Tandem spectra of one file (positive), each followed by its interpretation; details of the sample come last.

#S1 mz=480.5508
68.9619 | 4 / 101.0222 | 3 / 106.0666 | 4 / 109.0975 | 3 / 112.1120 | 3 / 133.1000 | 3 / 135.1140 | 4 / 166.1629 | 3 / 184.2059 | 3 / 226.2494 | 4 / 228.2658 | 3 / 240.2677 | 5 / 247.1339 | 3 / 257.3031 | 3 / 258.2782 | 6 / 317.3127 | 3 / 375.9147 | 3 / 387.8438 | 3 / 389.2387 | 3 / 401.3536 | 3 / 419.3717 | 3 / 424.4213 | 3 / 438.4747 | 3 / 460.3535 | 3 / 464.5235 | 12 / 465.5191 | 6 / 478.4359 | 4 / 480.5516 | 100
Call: Tentative composition C33H70N+. RT = 10.4 min

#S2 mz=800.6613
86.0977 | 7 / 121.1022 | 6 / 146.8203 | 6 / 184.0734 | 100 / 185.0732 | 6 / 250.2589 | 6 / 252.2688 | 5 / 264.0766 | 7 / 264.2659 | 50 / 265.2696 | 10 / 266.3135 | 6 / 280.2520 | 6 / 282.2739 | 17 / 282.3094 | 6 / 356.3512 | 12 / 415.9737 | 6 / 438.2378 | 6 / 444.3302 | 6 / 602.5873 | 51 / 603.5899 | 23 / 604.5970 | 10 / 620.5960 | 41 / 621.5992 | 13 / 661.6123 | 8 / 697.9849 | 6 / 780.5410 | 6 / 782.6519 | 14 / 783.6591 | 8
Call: Neutral losses: H2O to 782.6519, C6H12O6 to 620.5960. RT = 8.2 min

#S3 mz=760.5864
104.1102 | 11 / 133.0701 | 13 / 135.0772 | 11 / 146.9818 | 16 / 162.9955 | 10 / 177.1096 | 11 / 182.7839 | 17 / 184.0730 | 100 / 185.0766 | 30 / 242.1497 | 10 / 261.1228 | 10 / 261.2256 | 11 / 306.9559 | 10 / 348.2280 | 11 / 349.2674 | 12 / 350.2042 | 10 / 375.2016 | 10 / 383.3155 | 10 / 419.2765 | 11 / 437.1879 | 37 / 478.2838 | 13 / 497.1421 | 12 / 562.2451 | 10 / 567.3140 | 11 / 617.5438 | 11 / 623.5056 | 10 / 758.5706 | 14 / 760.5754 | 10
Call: Probably PC 34:1, C42H82NO8P, as [M+H]+. RT = 6.5 min

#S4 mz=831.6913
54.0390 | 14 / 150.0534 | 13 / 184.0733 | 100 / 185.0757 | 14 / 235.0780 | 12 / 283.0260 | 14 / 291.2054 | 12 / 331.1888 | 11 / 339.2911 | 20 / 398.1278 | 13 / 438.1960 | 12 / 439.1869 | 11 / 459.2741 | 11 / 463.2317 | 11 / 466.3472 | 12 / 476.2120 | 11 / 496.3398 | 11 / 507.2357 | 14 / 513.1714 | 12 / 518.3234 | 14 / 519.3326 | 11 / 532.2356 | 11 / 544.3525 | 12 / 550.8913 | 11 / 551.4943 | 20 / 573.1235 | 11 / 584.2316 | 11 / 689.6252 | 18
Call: Tentative composition C47H96N2O7P+. A better scan would help confirm this. RT = 6.7 min

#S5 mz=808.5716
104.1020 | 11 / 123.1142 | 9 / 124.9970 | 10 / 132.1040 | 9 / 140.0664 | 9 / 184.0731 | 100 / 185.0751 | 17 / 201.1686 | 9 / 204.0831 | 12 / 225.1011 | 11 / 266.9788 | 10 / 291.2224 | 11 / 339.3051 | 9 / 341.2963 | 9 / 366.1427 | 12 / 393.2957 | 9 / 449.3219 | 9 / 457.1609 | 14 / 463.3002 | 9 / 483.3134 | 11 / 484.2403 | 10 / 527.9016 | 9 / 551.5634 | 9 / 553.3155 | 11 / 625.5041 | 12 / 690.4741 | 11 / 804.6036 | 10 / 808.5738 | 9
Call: Ion C42H83NO11P+, likely [M+H]+ of C42H82NO11P; structure open. Class: Glycerophospholipids. (p = 0.78). RT = 7.9 min.
Ranked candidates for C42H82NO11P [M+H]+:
CCCCCCCCCCCCCCCC(=O)OCC(COP(=O)([O-])OCC[N+](C)(C)C)OC(=O)CCCCCCCC1OOC(CCCCCCCC)O1 38%
not listed 62%
Annotated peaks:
m/z 184.0731 C5H15NO4P+
m/z 339.3051 C25H39+
m/z 553.3155 C26H50O10P+
m/z 625.5041 C37H69O7+
m/z 808.5738 C42H83NO11P+ (precursor)

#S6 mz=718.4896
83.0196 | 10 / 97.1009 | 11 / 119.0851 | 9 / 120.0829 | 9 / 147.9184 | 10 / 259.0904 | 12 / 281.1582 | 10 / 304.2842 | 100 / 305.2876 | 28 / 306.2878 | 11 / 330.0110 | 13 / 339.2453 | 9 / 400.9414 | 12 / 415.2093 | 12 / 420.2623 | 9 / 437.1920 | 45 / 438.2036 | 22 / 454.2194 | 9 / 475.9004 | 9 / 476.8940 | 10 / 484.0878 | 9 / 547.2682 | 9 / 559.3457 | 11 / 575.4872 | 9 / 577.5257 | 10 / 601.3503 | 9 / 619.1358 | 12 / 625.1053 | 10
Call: Small ions: 119.0851 C9H11+, 97.1009 C7H13+. RT = 6.0 min

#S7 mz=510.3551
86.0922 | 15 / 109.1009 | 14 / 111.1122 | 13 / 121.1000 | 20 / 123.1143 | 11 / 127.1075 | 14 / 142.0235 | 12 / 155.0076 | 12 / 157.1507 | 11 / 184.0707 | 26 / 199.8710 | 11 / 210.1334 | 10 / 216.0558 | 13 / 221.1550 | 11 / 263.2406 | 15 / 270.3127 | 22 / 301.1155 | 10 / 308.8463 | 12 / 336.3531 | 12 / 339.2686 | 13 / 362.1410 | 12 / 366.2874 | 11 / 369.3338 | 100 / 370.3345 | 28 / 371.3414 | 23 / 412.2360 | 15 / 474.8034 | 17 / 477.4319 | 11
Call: Tentative composition C25H53NO7P+. RT = 8.1 min

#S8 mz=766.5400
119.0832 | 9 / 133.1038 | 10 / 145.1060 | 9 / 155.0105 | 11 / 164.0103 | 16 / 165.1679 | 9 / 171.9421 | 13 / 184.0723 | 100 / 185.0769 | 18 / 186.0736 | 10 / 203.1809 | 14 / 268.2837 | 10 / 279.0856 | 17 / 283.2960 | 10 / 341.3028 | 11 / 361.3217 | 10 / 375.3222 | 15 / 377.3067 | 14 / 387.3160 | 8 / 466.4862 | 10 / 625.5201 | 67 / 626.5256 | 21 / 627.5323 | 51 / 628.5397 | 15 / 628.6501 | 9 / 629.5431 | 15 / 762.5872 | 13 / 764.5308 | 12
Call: Tentative composition C43H77NO8P+. Class: Glycerophospholipids. (p = 0.89). RT = 10.0 min.
Annotated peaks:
m/z 155.0105 C3H8O5P+
m/z 164.0103 C4H7NO4P+
m/z 184.0723 C5H15NO4P+
m/z 341.3028 C21H41O3+
m/z 625.5201 C41H69O4+
m/z 627.5323 C41H71O4+

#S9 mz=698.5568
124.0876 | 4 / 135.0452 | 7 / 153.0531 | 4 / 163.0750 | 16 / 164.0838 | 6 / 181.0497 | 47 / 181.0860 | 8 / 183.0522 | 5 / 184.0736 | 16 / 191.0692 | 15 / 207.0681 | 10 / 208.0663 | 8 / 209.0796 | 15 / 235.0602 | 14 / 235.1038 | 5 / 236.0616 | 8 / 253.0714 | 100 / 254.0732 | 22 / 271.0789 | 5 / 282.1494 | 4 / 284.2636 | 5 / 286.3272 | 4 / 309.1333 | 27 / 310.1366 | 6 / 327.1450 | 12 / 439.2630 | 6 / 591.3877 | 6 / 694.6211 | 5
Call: Ion C40H76NO8+, likely [M+NH4]+ of C40H72O8; structure open. (p = 0.80). RT = 10.3 min.
Annotated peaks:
m/z 163.0750 C10H11O2+
m/z 181.0497 C9H9O4+
m/z 181.0860 C10H13O3+
m/z 184.0736 C9H12O4+•
m/z 191.0692 C11H11O3+
m/z 209.0796 C11H13O4+
m/z 235.0602 C12H11O5+
m/z 253.0714 C12H13O6+
m/z 282.1494 C18H20NO2+
m/z 309.1333 C16H21O6+
m/z 327.1450 C16H23O7+

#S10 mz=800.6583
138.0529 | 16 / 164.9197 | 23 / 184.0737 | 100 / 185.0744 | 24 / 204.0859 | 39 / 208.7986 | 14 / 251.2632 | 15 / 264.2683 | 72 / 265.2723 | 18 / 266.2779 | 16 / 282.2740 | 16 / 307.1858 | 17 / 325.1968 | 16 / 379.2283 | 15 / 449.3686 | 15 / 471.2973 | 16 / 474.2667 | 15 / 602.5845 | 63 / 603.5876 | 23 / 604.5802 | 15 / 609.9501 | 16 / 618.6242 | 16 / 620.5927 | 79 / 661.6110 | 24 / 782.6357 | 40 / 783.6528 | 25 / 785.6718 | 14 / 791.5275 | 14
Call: Neutral losses: C6H12O6 to 620.5927. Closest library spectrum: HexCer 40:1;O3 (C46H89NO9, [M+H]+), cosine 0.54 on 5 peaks; too weak to name it. RT = 7.6 min

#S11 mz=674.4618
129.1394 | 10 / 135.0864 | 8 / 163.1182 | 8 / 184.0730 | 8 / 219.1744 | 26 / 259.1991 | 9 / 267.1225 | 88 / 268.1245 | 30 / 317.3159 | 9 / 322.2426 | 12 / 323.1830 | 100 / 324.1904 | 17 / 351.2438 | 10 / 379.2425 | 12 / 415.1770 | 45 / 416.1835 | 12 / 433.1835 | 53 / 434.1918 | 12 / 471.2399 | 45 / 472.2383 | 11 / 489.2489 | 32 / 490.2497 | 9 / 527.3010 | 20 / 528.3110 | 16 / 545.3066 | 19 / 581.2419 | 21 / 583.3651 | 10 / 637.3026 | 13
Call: Ion C39H64NO8+, likely [M+NH4]+ of C39H60O8; structure open. (p = 0.75). RT = 8.6 min.
Ranked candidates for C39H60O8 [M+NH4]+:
CC(C)(C)c1cc(CCC(=O)OCC(CO)(CO)COC(=O)CCc2cc(C(C)(C)C)c(O)c(C(C)(C)C)c2)cc(C(C)(C)C)c1O 44%
not listed 56%
Annotated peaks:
m/z 219.1744 C15H23O+
m/z 267.1225 C14H19O5+
m/z 323.1830 C18H27O5+
m/z 416.1835 C23H28O7+•
m/z 433.1835 C23H29O8+
m/z 434.1918 C23H30O8+•
m/z 489.2489 C27H37O8+
m/z 528.3110 C31H44O7+•
m/z 545.3066 C31H45O8+

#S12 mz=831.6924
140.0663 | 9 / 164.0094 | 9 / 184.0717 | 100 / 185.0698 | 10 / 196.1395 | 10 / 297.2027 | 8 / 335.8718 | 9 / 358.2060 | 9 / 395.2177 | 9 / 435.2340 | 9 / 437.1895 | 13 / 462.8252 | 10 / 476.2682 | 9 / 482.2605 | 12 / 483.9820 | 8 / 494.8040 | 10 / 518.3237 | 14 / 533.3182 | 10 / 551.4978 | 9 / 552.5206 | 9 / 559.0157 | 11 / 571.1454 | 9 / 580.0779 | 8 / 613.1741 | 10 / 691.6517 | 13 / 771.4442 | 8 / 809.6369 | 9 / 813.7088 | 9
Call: Tentative composition C47H96N2O7P+. A better scan would help confirm this. (p = 0.72). RT = 6.6 min.
Annotated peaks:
m/z 164.0094 C4H7NO4P+
m/z 184.0717 C9H12O4+•
m/z 185.0698 C11H9N2O+

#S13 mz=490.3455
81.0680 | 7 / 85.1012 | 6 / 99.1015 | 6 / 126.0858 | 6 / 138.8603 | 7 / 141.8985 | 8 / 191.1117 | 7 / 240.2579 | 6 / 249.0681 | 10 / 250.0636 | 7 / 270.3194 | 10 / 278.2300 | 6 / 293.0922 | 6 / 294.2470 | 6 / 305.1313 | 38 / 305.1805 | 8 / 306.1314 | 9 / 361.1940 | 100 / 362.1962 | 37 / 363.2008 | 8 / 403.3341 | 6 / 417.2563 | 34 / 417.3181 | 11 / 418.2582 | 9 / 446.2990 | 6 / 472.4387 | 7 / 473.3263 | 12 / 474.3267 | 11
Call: Small ions: 85.1012 C6H13+. RT = 9.8 min

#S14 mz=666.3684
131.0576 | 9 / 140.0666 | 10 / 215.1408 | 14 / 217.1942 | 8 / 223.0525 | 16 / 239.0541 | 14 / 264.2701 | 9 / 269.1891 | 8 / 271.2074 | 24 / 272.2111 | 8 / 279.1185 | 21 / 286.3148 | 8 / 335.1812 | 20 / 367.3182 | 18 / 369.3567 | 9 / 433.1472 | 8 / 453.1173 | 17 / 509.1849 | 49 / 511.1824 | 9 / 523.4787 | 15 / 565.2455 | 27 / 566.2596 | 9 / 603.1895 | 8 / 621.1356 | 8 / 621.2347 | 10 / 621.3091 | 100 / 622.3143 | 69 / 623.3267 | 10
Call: Neutral losses: C2H7N to 621.3091. RT = 9.8 min

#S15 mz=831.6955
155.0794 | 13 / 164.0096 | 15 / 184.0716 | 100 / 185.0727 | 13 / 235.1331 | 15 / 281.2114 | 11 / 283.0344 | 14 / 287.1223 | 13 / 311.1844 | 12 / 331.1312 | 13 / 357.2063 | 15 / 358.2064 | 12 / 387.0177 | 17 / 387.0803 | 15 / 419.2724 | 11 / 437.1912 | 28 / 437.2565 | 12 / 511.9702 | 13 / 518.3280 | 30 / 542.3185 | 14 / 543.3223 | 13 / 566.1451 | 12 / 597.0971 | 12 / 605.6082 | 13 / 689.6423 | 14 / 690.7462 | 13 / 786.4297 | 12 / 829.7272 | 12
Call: A weak lead: SM 42:1;O3, C47H95N2O7P, [M+H]+. RT = 6.5 min

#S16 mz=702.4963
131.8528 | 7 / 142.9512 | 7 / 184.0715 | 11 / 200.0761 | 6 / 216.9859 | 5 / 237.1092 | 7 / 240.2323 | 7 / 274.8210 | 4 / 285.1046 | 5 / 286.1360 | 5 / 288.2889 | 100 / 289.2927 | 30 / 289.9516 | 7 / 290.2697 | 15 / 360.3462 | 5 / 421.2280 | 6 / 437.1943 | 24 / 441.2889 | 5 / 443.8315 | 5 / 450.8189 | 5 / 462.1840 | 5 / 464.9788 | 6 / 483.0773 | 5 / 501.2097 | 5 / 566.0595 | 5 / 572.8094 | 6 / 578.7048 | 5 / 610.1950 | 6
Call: Tentative composition C41H68NO8+. A better scan would help confirm this. (p = 0.63). RT = 5.7 min.
Annotated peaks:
m/z 184.0715 C9H12O4+•
m/z 200.0761 C5H14NO7+
m/z 240.2323 C15H30NO+
m/z 288.2889 C17H38NO2+
m/z 290.2697 C16H36NO3+
m/z 360.3462 C21H46NO3+

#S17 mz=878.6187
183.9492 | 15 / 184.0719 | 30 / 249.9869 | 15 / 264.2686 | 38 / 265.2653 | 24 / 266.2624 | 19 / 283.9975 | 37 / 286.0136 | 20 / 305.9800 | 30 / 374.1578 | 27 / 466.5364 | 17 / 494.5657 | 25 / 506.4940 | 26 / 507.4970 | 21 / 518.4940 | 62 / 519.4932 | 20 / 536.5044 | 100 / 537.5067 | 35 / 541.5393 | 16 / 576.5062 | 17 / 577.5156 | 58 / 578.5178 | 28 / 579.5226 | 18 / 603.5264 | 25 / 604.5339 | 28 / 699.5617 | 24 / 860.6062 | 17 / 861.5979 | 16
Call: Neutral losses: H2O to 860.6062. RT = 10.2 min

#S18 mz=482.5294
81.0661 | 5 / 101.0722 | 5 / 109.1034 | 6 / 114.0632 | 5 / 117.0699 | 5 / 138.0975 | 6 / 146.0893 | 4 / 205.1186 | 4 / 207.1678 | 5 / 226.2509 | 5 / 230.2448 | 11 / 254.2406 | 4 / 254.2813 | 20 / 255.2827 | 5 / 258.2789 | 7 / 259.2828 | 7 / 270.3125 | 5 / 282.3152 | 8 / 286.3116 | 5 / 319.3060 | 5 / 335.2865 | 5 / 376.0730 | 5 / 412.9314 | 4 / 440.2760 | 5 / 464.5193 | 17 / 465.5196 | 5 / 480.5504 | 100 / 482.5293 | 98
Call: Tentative composition C32H68NO+. A better scan would help confirm this. RT = 11.0 min

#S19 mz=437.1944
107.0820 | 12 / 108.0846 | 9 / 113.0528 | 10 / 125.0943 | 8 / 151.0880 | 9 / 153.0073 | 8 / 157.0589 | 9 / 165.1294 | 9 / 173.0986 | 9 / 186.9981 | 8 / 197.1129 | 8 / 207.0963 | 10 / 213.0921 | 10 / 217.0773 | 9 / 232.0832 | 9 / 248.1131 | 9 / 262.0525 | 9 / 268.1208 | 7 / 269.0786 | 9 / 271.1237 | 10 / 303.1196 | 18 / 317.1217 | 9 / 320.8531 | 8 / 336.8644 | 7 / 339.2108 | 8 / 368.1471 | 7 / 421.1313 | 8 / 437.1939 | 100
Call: Tentative composition C24H30NaO6+. A better scan would help confirm this. RT = 5.4 min

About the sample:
Organism listed for the study: Pseudomonas aeruginosa group
MS platform: maXis
Sample metadata: setting: pH 7.5; material: sputum culture in artificial CF medium
Study: WinCF pH Experiments
MassIVE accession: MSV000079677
